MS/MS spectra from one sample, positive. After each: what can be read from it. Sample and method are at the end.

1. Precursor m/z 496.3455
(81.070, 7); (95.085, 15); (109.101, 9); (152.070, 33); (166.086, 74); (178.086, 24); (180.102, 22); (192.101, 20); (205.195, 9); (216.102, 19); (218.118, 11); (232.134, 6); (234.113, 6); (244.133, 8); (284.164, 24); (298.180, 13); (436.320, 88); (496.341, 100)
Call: By mass alone: 152.070 C8H10NO2+, 109.101 C8H13+, 95.085 C7H11+. Retention time: 10.8 min.

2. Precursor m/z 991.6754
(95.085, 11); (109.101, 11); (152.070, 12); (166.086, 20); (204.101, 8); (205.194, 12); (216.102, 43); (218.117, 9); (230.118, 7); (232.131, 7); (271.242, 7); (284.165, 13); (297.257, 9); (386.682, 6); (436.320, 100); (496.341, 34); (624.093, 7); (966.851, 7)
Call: By mass alone: 166.086 C9H12NO2+, 152.070 C8H10NO2+, 95.085 C7H11+. Retention time: 10.5 min.

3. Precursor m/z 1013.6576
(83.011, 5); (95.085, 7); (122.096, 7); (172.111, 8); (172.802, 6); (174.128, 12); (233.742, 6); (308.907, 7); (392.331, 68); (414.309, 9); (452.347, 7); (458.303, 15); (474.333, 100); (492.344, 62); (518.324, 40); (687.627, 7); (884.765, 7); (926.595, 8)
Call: By mass alone: 174.128 C12H16N+, 172.111 C12H14N+, 95.085 C7H11+. Retention time: 10.0 min.

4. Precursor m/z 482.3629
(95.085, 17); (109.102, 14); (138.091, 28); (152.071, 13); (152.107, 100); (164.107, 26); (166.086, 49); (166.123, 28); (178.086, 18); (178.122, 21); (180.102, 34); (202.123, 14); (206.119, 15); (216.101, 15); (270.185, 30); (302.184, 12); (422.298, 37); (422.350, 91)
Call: By mass alone: 166.086 C9H12NO2+, 152.107 C9H14NO+, 138.091 C8H12NO+. Retention time: 10.6 min.

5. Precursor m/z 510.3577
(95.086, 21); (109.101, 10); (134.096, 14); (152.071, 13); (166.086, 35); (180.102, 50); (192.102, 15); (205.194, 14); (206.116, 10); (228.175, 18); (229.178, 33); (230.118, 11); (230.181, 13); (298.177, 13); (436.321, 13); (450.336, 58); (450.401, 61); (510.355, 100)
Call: Mass differences fit C2H4O2 to 450.336. By mass alone: 152.071 C8H10NO2+, 134.096 C9H12N+, 95.086 C7H11+. Retention time: 10.0 min.

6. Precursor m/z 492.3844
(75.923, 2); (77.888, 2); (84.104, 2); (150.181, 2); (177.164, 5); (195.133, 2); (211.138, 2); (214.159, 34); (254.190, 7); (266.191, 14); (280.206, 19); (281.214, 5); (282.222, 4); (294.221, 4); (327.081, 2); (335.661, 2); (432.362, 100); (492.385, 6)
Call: Mass differences fit C2H4O2 to 432.362. Formula candidates: C33H50NO2+ (74% of fragment height). Retention time: 10.0 min.

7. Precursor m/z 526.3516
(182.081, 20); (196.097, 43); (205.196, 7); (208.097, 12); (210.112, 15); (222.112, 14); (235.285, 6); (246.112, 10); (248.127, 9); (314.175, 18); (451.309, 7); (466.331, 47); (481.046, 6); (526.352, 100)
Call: Mass differences fit C2H4O2 to 466.331. Tentative composition C32H48NO5+. Class: Prenol lipids. Confidence 0.84. Retention time: 10.0 min.

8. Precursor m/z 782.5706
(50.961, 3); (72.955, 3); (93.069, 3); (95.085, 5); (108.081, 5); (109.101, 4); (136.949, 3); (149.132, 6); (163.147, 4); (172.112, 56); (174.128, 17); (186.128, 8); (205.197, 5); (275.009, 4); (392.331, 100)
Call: By mass alone: 174.128 C12H16N+, 172.112 C12H14N+, 149.132 C11H17+. Retention time: 10.1 min.

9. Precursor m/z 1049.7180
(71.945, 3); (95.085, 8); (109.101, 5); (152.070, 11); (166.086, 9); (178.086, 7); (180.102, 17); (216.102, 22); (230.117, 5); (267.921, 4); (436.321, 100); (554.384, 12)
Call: By mass alone: 152.070 C8H10NO2+, 95.085 C7H11+. Retention time: 10.0 min.

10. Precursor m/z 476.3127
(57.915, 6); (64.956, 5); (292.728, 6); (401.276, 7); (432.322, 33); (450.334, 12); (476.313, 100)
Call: Mass differences fit CO2 to 432.322. Composition C29H43NNaO3+; not identified further. This ion alone may not settle the call. Retention time: 10.2 min.

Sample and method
Source given for the study: environmental samples
Mass spectrometer: Q Exactive
Preparation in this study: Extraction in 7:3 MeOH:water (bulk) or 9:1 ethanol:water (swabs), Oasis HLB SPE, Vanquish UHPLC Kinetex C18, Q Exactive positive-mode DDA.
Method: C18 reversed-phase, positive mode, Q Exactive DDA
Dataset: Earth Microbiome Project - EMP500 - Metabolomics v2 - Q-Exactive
